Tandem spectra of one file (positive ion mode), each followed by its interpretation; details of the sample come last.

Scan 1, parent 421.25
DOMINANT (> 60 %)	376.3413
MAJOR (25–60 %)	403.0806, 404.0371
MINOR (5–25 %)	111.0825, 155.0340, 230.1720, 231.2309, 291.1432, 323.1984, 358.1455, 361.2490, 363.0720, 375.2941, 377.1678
By mass alone: 155.0340 C7H7O4+. RT 48 s.

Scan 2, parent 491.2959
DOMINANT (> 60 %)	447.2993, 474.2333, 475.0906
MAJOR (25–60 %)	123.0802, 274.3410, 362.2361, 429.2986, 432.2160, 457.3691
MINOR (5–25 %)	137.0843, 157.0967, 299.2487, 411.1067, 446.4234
By mass alone: 157.0967 C7H13N2O2+, 123.0802 C8H11O+. RT 54 s.

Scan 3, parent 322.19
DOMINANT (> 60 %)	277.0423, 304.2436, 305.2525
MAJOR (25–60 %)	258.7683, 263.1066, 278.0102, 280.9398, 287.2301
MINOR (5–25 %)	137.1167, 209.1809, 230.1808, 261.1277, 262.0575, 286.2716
Unknown. RT 100 s.

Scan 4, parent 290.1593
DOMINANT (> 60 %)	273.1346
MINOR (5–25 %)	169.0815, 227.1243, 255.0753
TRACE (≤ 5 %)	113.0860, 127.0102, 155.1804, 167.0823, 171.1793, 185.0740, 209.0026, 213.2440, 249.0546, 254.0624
No confident match or formula. RT 107 s.

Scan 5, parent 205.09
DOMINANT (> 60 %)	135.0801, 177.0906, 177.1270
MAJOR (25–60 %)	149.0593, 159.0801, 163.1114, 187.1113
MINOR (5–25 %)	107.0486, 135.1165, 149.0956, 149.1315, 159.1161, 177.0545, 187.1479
By mass alone: 159.1161 C12H15+. RT 223 s.

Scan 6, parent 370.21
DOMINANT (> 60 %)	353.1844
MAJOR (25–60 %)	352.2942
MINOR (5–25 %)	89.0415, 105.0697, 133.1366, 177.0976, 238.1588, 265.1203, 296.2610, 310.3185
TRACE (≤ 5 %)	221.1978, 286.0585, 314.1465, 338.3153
By mass alone: 105.0697 C8H9+. RT 224 s.

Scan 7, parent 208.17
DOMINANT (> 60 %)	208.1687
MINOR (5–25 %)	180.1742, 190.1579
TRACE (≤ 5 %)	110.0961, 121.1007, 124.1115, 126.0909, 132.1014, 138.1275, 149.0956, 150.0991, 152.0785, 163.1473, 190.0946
By mass alone: 163.1473 C12H19+, 149.0956 C10H13O+, 138.1275 C9H16N+, 126.0909 C7H12NO+, 124.1115 C8H14N+, 121.1007 C9H13+, 110.0961 C7H12N+. RT 360 s.

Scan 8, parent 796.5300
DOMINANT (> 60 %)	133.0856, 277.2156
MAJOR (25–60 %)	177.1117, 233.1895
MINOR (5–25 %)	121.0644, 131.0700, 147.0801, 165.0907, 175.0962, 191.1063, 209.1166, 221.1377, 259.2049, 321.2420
By mass alone: 133.0856 C6H13O3+, 131.0700 C6H11O3+, 121.0644 C8H9O+. RT 492 s.

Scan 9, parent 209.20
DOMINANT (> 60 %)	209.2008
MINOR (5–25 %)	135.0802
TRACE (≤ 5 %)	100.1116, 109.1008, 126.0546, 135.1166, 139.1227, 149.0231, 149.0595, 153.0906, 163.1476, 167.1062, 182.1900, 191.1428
By mass alone: 163.1476 C12H19+, 139.1227 C8H15N2+, 135.1166 C10H15+, 109.1008 C8H13+, 100.1116 C6H14N+. RT 519 s.

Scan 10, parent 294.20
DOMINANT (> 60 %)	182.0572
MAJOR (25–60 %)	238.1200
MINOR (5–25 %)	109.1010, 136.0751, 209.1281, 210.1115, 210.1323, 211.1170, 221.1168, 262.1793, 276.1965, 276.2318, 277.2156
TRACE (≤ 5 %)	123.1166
By mass alone: 109.1010 C8H13+. RT 521 s.

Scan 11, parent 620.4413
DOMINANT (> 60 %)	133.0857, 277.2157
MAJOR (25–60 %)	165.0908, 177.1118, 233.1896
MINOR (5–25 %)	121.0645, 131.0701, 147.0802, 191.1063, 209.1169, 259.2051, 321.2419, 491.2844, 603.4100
By mass alone: 133.0857 C6H13O3+, 131.0701 C6H11O3+, 121.0645 C8H9O+. RT 571 s.

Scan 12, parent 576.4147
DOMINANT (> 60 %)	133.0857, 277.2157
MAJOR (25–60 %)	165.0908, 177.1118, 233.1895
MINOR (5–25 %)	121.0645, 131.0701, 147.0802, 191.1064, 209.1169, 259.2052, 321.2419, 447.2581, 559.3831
By mass alone: 133.0857 C6H13O3+, 131.0701 C6H11O3+, 121.0645 C8H9O+. RT 571 s.

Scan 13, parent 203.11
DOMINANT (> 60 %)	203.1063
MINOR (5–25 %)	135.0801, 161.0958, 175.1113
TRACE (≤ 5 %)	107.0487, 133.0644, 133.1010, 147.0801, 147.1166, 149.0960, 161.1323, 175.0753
Not annotated. RT 580 s.

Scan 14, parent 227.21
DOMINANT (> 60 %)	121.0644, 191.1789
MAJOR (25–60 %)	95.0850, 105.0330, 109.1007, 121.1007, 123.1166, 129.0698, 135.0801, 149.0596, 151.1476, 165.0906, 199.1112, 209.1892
By mass alone: 151.1476 C11H19+, 123.1166 C9H15+, 109.1007 C8H13+, 95.0850 C7H11+. RT 586 s.

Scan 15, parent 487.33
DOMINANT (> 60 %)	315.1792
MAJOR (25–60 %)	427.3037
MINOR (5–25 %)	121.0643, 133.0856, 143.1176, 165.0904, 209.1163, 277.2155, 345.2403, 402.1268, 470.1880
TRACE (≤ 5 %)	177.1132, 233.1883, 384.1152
By mass alone: 143.1176 C7H15N2O+, 133.0856 C6H13O3+, 121.0643 C8H9O+. RT 736 s.

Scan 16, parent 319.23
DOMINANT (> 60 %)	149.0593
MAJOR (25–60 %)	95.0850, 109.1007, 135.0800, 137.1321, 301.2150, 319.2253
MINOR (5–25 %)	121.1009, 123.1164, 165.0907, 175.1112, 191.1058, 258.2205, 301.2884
By mass alone: 109.1007 C8H13+, 95.0850 C7H11+. RT 977 s.

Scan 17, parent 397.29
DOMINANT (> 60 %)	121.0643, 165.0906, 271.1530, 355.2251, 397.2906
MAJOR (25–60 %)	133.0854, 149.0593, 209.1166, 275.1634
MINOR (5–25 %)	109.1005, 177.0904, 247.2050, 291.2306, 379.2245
By mass alone: 133.0854 C6H13O3+, 121.0643 C8H9O+, 109.1005 C8H13+. RT 978 s.

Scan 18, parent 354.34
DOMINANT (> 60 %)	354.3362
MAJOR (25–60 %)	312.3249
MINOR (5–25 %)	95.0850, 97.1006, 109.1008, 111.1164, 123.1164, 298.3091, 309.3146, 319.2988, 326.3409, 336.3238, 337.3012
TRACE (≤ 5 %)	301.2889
By mass alone: 123.1164 C9H15+, 111.1164 C8H15+, 109.1008 C8H13+, 97.1006 C7H13+, 95.0850 C7H11+. RT 1249 s.

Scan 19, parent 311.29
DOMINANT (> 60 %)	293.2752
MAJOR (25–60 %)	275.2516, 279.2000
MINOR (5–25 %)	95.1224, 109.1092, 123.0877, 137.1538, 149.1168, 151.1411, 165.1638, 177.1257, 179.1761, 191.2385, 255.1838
No annotation. RT 1327 s.

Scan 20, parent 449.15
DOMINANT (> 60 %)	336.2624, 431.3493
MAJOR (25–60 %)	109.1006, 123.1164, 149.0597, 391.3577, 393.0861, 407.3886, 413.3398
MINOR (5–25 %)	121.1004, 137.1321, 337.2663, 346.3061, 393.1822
By mass alone: 137.1321 C10H17+, 123.1164 C9H15+, 121.1004 C9H13+, 109.1006 C8H13+. RT 1337 s.

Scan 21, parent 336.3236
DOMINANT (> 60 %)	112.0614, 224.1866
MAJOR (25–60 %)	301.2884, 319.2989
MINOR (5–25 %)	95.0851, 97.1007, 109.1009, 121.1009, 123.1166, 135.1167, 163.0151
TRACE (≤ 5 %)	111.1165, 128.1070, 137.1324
By mass alone: 135.1167 C10H15+, 123.1166 C9H15+, 121.1009 C9H13+, 109.1009 C8H13+, 97.1007 C7H13+, 95.0851 C7H11+. RT 1415 s.

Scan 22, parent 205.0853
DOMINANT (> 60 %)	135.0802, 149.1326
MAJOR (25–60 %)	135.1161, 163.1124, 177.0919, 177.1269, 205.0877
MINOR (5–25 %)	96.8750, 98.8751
By mass alone: 135.0802 C9H11O+. RT 1749 s.

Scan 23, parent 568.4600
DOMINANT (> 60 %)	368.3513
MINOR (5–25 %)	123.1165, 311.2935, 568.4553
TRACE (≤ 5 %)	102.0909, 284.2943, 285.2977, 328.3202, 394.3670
By mass alone: 123.1165 C9H15+. RT 1796 s.

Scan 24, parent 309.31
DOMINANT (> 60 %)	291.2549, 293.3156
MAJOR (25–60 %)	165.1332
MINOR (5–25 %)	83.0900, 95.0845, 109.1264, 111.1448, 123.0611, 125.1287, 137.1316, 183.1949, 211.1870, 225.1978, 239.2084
By mass alone: 95.0845 C7H11+. RT 1806 s.

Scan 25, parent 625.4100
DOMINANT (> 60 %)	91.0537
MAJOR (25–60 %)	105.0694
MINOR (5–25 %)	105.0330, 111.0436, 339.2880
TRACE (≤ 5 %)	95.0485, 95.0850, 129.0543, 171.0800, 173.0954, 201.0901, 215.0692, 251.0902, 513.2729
By mass alone: 111.0436 C6H7O2+, 105.0694 C8H9+, 91.0537 C7H7+. RT 2476 s.

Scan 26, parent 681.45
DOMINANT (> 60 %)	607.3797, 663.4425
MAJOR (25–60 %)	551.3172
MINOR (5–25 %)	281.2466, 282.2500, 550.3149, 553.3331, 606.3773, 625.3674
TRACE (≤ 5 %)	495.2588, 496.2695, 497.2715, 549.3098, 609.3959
No annotation. RT 3071 s.

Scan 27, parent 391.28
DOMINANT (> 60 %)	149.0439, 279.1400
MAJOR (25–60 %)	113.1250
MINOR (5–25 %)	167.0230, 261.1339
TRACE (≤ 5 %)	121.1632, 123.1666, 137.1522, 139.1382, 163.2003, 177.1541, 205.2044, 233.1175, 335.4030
Likely siloxane background ion. A better scan would help confirm this. Estimated probability 0.85. RT 3188 s.

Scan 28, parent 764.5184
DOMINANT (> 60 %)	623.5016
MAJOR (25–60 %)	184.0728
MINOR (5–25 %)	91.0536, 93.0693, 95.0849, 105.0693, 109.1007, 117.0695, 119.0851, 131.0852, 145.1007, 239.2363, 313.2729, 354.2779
By mass alone: 145.1007 C11H13+, 131.0852 C10H11+, 119.0851 C9H11+, 117.0695 C9H9+, 109.1007 C8H13+, 105.0693 C8H9+, 95.0849 C7H11+, 93.0693 C7H9+, 91.0536 C7H7+. RT 3226 s.

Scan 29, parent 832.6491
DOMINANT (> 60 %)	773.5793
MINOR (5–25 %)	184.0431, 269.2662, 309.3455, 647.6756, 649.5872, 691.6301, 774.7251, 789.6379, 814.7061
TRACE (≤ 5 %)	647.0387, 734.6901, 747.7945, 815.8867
Unknown. RT 3452 s.

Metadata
Source: Homo sapiens
MS platform: LTQ Orbitrap Velos
Preparation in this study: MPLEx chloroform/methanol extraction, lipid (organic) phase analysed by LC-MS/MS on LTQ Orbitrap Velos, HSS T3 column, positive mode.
Time: 12 h
Treatment: icMERS-CoV infection
Material: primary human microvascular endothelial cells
Extract: MPLEx chloroform phase (lipids)
Method: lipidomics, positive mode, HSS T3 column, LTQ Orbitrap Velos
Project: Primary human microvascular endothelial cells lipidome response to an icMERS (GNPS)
